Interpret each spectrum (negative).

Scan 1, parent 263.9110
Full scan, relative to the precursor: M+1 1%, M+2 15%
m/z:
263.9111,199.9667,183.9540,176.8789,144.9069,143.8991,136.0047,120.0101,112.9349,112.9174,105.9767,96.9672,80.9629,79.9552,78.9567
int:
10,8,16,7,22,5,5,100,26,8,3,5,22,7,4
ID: Reads as inorganic or metal-containing ion. tR 11.1 min. CE 35.

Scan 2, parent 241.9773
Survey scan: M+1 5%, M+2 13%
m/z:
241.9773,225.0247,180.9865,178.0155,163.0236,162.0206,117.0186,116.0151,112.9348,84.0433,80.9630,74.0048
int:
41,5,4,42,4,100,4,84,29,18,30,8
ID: Ion formula probably C8H4NO6S-. tR 11.3 min. CE 35.

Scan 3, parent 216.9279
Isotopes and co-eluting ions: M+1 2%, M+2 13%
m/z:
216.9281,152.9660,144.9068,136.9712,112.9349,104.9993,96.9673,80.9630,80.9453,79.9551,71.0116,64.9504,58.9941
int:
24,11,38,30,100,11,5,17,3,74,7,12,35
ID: Reads as inorganic or metal-containing ion. tR 12.2 min. CE 35.

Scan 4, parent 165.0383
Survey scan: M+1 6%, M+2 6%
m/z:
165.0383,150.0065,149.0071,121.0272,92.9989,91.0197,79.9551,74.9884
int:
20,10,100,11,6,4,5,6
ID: Tentative formulas, best first: C9H9OS-, score 0.27. tR 11.6 min. CE 35.

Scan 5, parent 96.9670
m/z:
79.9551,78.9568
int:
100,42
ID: Reads as inorganic or metal-containing ion. The spectrum may be mixed. tR 12.5 min. CE 35.

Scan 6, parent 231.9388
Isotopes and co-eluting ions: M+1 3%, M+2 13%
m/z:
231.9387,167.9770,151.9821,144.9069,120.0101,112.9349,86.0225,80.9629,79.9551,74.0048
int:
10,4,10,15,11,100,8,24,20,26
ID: Reads as inorganic or metal-containing ion. tR 11.4 min. CE 35.

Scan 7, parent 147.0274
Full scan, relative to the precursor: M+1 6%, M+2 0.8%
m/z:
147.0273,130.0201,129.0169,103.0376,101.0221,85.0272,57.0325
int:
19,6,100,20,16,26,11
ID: Neutral losses: H2O to 129.0169, CO2 to 103.0376, CH2O2 to 101.0221. tR 10.4 min. CE 35.

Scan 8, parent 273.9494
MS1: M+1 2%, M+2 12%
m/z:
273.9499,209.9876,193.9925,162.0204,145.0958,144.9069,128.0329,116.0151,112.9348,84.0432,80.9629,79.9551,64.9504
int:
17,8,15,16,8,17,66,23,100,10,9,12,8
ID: Neutral losses: SO3 to 193.9925, C5H7NO3 to 144.9069. tR 10.8 min. CE 35.

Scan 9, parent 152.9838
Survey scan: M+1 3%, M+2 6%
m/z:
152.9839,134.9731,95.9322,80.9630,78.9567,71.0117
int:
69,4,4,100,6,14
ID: Reads as inorganic or metal-containing ion. tR 11.5 min. CE 35.

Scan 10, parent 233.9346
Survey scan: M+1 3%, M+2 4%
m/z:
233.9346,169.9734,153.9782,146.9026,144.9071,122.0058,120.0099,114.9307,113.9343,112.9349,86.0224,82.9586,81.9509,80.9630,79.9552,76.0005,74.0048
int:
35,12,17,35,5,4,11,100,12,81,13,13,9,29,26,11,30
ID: Reads as inorganic or metal-containing ion. tR 11.3 min. CE 35.

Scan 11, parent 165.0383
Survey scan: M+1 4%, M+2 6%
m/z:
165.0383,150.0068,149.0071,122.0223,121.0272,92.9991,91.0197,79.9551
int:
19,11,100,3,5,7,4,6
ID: Tentative formulas, best first: C9H9OS-, score 0.30. tR 10.8 min. CE 35.

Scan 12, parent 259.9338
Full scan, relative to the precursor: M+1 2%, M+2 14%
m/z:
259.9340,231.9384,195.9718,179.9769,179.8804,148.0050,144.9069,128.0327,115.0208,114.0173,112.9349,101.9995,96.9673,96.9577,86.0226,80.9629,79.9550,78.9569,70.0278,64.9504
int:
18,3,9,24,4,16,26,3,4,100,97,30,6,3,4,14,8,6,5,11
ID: Reads as inorganic or metal-containing ion. tR 12.4 min. CE 35.

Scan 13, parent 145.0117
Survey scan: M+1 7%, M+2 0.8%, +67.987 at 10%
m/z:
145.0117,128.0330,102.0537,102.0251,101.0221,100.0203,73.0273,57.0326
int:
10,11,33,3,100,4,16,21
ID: Likely formula C5H6O5 ([M-H]-, ion C5H5O5-). tR 10.8 min. CE 35.

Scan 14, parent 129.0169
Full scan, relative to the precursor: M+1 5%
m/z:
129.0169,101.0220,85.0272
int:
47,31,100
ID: Neutral losses: CO to 101.0220, CO2 to 85.0272. tR 10.5 min. CE 35.

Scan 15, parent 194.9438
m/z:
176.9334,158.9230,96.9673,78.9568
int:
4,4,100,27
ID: Reads as inorganic or metal-containing ion. tR 11.3 min. CE 35.

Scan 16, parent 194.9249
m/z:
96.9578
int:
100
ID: Reads as inorganic or metal-containing ion. A better scan would help confirm this. tR 12.5 min. CE 35.

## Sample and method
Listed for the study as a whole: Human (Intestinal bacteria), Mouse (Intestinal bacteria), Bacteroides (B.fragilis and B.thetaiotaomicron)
Acquired on: Thermo Q-Exactive HF
Sample: method: HILIC-HRMS; time: 24 h; treatment: 13C-labelled inulin tracer; material: microbial cells
Project: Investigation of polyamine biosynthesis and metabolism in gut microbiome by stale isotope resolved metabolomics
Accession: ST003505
